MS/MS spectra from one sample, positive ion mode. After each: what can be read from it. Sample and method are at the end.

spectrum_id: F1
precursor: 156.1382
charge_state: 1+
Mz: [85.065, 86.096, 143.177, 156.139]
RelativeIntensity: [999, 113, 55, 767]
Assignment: Ion C9H18NO+, likely [M+H]+ of C9H17NO; structure open. Estimated probability 0.88. Eluted at 164 s.
Structure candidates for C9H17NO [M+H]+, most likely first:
- C=CN(CC)CCCC(C)=O (in silico), p=0.07
- 5-pyrrolidin-1-ylpentan-2-one, CC(=O)CCCN1CCCC1, p=0.05
- 5-(cyclobutylamino)pentan-2-one, CC(=O)CCCNC1CCC1, p=0.05
- none of these, p=0.83
Peak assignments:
- 85.065 = C5H9O+
- 86.096 = C5H12N+
- 156.139 = C9H18NO+ precursor

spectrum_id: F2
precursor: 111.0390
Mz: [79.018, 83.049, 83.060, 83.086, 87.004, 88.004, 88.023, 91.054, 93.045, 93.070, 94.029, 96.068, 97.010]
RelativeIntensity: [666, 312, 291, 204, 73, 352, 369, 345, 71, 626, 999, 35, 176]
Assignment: No confident formula. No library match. Eluted at 165 s.

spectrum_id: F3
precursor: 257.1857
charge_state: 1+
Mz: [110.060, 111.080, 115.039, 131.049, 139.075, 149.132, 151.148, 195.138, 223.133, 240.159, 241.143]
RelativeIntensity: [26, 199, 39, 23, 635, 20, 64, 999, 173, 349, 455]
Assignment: Ion C13H25N2O3+, likely [M+NH4]+ of C13H21NO3; structure open. Estimated probability 0.83. Eluted at 166 s.
Peak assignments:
- 111.080 = C7H11O+
- 139.075 = C8H11O2+
- 151.148 = C11H19+
- 195.138 = C12H19O2+
- 240.159 = C13H22NO3+

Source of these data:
Species: Homo sapiens
Instrument: Q Exactive
Study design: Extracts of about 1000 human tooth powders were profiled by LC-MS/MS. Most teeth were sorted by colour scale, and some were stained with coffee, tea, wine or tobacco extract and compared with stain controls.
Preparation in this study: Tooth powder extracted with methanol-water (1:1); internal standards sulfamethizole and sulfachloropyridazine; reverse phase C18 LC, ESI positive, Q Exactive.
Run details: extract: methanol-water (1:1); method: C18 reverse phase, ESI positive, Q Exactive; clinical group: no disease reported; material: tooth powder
Dataset: phase2 1000 teeth
Tags: Teeth, Stains
